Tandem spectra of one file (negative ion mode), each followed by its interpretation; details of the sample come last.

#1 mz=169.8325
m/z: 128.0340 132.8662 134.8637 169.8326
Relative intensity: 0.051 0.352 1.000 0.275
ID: Reads as inorganic or metal-containing ion. A better scan would help confirm this. Observed at 3.2 min. Energy setting: 30.

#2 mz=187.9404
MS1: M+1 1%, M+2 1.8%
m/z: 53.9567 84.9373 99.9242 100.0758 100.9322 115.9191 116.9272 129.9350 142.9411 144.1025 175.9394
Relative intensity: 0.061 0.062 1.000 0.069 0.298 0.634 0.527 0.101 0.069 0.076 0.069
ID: Reads as inorganic or metal-containing ion. Observed at 3.2 min. Energy setting: 30.

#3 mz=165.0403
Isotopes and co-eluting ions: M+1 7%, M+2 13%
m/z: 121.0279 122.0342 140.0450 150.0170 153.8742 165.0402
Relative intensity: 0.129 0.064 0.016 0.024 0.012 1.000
assignment: [C5H3N3O-•] - - - - [C6H5N4O2- precursor]
ID: Ion C6H5N4O2-, likely [M-H]- of C6H6N4O2; structure open. Observed at 3.3 min. Energy setting: 30.
Possible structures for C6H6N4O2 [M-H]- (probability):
- 7-methylxanthine, Cn1cnc2nc(O)nc(O)c21, p=27%
- 3-Methylxanthine, Cn1c(=O)[nH]c(=O)c2[nH]cnc21, p=4%
- other, p=69%

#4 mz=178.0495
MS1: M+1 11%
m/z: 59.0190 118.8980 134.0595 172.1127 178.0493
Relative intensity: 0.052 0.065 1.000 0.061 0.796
assignment: - - [C8H8NO- loss of CO2] - [C9H8NO3- precursor]
ID: Ion C9H8NO3-, likely [M-H]- of C9H9NO3; structure open. A better scan would help confirm this. Observed at 3.3 min. Energy setting: 30.
Possible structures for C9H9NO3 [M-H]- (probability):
- 4-Acetamidobenzoic acid, CC(=O)Nc1ccc(C(=O)O)cc1, p=11%
- Hippuric acid, O=C(O)CNC(=O)c1ccccc1, p=5%
- other, p=84%

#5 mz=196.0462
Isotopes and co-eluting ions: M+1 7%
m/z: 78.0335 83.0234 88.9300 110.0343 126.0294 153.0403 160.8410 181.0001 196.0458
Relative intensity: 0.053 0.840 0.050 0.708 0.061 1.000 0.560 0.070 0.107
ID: Neutral losses: HNCO to 153.0403. Small ions: 110.0343 C4H4N3O-, 78.0335 C5H4N-. Ranked ion formulas (unconfirmed): C6H6N5O3- 0.50. Observed at 3.3 min. Energy setting: 30.

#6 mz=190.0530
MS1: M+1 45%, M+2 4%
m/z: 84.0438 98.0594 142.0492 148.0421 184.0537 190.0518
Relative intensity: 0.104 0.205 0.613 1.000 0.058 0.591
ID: Neutral losses: C2H2O to 148.0421, CH4S to 142.0492. Small ions: 142.0492 C6H8NO3-. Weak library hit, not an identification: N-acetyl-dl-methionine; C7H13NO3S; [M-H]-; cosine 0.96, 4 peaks. Observed at 3.3 min. Energy setting: 30.

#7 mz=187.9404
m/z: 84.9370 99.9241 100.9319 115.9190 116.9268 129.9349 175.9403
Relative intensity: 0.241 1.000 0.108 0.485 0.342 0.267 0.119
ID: Reads as inorganic or metal-containing ion. Observed at 3.3 min. Energy setting: 30.

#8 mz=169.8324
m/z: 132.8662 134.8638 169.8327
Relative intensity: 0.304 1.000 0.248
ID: Reads as inorganic or metal-containing ion. A better scan would help confirm this. Observed at 3.3 min. Energy setting: 30.

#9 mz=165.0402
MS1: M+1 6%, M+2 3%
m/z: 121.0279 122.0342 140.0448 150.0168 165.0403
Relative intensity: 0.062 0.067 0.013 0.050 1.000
assignment: [C5H3N3O-•] [C5H4N3O- loss of HNCO] - - [C6H5N4O2- precursor]
ID: Ion C6H5N4O2-, likely [M-H]- of C6H6N4O2; structure open. Observed at 3.3 min. Energy setting: 30.
Possible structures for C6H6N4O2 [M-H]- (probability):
- 7-methylxanthine, Cn1cnc2nc(O)nc(O)c21, p=27%
- 3-Methylxanthine, Cn1c(=O)[nH]c(=O)c2[nH]cnc21, p=4%
- other, p=69%

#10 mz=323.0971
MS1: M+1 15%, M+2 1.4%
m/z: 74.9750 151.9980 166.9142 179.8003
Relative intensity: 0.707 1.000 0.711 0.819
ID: Best ion formula, uncertain: C12H19O10-. A better scan would help confirm this. Much of the strong signal is not assigned to this ion. Observed at 3.3 min. Energy setting: 30.

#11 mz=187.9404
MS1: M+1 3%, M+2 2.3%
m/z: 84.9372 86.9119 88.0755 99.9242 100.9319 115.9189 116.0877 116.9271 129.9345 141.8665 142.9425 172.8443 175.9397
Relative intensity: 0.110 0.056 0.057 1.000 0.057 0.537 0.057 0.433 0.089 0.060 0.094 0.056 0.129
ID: Reads as inorganic or metal-containing ion. Observed at 3.3 min. Energy setting: 30.

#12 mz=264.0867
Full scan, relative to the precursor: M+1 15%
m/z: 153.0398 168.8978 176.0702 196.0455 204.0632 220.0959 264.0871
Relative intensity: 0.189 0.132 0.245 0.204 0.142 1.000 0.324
assignment: - - [C10H10NO2- loss of C3H4O3] - - [C12H14NO3- loss of CO2] [C13H14NO5- precursor]
ID: Best ion formula, uncertain: C13H14NO5-. Observed at 3.4 min. Energy setting: 30.

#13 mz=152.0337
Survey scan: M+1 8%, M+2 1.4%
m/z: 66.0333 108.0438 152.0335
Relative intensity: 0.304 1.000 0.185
assignment: [C4H4N- loss of C3H2O3] [C6H6NO- loss of CO2] [C7H6NO3- precursor]
ID: Ion C7H6NO3-, likely [M-H]- of C7H7NO3; structure open. Observed at 3.4 min. Energy setting: 30.
Possible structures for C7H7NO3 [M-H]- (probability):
- 4-aminosalicylic acid, Nc1ccc(C(=O)O)c(O)c1, p=14%
- 3-amino-5-hydroxybenzoic acid, Nc1cc(O)cc(C(=O)O)c1, p=9%
- 5-acetyl-1H-pyrrole-3-carboxylic acid, CC(=O)c1cc(C(=O)O)c[nH]1, p=7%
- 7-oxo-1-azabicyclo[3.2.0]hept-2-ene-2-carboxylic acid, O=C(O)C1=CCC2CC(=O)N12, p=4%
- CC(=O)c1c[nH]cc1C(=O)O (in silico), p=3%
- other, p=63%

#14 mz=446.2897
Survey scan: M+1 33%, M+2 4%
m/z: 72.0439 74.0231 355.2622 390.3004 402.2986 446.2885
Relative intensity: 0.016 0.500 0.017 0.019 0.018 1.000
assignment: - [C2H4NO2-] - - - [C26H40NO5- precursor]
ID: Best ion formula, uncertain: C26H40NO5-. Observed at 3.4 min. Energy setting: 30.
Possible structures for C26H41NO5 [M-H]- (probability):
- 7-oxo-glycolithocholate, CC(CCC(=O)NCC(=O)O)C1CCC2C3C(=O)CC4CC(O)CCC4(C)C3CCC12C, p=21%
- CC(CCC(=O)NCC(=O)O)C1CCC2C3CCC4CC(=O)CCC4(C)C3CC(O)C12C (in silico), p=4%
- other, p=75%

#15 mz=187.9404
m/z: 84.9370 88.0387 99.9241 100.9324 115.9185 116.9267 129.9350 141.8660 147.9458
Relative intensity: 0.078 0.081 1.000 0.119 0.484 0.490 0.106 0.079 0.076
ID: Reads as inorganic or metal-containing ion. Observed at 3.4 min. Energy setting: 30.

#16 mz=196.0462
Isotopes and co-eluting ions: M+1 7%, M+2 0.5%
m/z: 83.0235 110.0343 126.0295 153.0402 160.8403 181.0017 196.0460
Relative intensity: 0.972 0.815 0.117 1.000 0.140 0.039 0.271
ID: Neutral losses: HNCO to 153.0402. Ranked ion formulas (unconfirmed): C6H6N5O3- 0.51. The first would be C6H7N5O3 as [M-H]-. Under C6H6N5O3-: assigned ions: 153.0402 C5H5N4O2-, 126.0295 C4H4N3O2-, 110.0343 C4H4N3O-, 83.0235 C3H3N2O-. Observed at 3.4 min. Energy setting: 30.

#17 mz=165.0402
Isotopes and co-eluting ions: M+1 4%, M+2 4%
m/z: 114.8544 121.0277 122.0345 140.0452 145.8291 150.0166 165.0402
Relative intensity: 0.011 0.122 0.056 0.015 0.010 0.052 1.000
assignment: - [C5H3N3O-•] [C5H4N3O- loss of HNCO] - - - [C6H5N4O2- precursor]
ID: Ion C6H5N4O2-, likely [M-H]- of C6H6N4O2; structure open. Observed at 3.4 min. Energy setting: 30.
Possible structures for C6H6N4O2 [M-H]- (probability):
- 7-methylxanthine, Cn1cnc2nc(O)nc(O)c21, p=27%
- 3-Methylxanthine, Cn1c(=O)[nH]c(=O)c2[nH]cnc21, p=4%
- other, p=69%

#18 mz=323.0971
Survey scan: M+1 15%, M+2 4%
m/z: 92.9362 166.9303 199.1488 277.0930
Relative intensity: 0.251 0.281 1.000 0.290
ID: Composition C12H19O10-; not identified further. A better scan would help confirm this. Much of the strong signal is not assigned to this ion. Observed at 3.4 min. Energy setting: 30.

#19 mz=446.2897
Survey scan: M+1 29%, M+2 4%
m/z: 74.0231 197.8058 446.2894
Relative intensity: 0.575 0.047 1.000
assignment: [C2H4NO2-] - [C26H40NO5- precursor]
ID: Best ion formula, uncertain: C26H40NO5-. Observed at 3.5 min. Energy setting: 30.
Possible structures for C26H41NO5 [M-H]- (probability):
- 7-oxo-glycolithocholate, CC(CCC(=O)NCC(=O)O)C1CCC2C3C(=O)CC4CC(O)CCC4(C)C3CCC12C, p=21%
- CC(CCC(=O)NCC(=O)O)C1CCC2C3CCC4CC(=O)CCC4(C)C3CC(O)C12C (in silico), p=4%
- other, p=75%

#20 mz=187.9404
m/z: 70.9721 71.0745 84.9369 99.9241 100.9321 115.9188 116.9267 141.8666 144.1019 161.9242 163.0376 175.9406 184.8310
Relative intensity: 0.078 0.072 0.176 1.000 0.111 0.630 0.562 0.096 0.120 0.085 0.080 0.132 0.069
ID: Reads as inorganic or metal-containing ion. Observed at 3.5 min. Energy setting: 30.

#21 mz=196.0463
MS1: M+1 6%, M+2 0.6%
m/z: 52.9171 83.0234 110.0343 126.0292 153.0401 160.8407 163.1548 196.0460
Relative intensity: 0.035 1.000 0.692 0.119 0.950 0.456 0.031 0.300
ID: Neutral losses: HNCO to 153.0401. Ranked ion formulas (unconfirmed): C6H6N5O3- 0.54. The first would be C6H7N5O3 as [M-H]-. Under C6H6N5O3-: peaks explained: 153.0401 C5H5N4O2-, 126.0292 C4H4N3O2-, 110.0343 C4H4N3O-, 83.0234 C3H3N2O-. Observed at 3.5 min. Energy setting: 30.

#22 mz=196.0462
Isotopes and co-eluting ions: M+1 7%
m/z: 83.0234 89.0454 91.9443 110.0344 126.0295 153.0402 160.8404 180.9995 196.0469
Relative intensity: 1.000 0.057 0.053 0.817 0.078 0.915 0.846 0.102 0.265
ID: Neutral losses: HNCO to 153.0402. Small ions: 110.0344 C4H4N3O-. Observed at 3.5 min. Energy setting: 30.

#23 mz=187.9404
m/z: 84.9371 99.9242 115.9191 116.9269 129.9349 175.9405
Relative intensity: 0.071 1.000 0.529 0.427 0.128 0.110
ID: Reads as inorganic or metal-containing ion. Observed at 3.5 min. Energy setting: 30.

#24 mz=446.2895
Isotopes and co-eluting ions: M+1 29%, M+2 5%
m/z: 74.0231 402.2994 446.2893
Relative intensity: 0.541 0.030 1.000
assignment: [C2H4NO2-] - [C26H40NO5- precursor]
ID: Best ion formula, uncertain: C26H40NO5-. Observed at 3.6 min. Energy setting: 30.
Possible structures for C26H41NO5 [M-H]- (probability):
- 7-oxo-glycolithocholate, CC(CCC(=O)NCC(=O)O)C1CCC2C3C(=O)CC4CC(O)CCC4(C)C3CCC12C, p=21%
- CC(CCC(=O)NCC(=O)O)C1CCC2C3CCC4CC(=O)CCC4(C)C3CC(O)C12C (in silico), p=4%
- other, p=75%

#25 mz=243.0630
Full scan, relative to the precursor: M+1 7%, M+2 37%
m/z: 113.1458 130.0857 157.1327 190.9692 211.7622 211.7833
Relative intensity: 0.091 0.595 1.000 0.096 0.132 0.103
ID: Best ion formula, uncertain: C8H16ClO6-. Another ion of the same compound would help confirm this. Observed at 3.6 min. Energy setting: 30.

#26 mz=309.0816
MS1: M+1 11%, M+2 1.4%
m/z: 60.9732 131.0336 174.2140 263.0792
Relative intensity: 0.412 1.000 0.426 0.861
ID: Composition C11H17O10-; not identified further. Observed at 3.6 min. Energy setting: 30.

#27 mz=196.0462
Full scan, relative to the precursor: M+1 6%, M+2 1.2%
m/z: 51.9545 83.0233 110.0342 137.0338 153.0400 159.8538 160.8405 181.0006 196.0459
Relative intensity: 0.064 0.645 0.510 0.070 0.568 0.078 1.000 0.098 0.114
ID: Neutral losses: HNCO to 153.0400. Small ions: 110.0342 C4H4N3O-. Observed at 3.6 min. Energy setting: 30.

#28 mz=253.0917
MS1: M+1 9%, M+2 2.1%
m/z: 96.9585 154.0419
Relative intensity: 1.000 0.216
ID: Best ion formula, uncertain: C9H17O8-. A better scan would help confirm this. Observed at 3.6 min. Energy setting: 30.

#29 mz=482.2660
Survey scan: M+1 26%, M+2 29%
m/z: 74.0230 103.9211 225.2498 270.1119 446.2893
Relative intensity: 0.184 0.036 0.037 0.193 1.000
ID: Composition C26H41ClNO5-; not identified further. Another ion of the same compound would help confirm this. Observed at 3.6 min. Energy setting: 30.

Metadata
Organism: Homo sapiens
Instrument: Thermo Q Exactive Plus Orbitrap
Material: jejunum lumen supernatant
Method: HILIC, negative mode
Time: time point 12
Sample metadata: factor: Time point 12
Dataset: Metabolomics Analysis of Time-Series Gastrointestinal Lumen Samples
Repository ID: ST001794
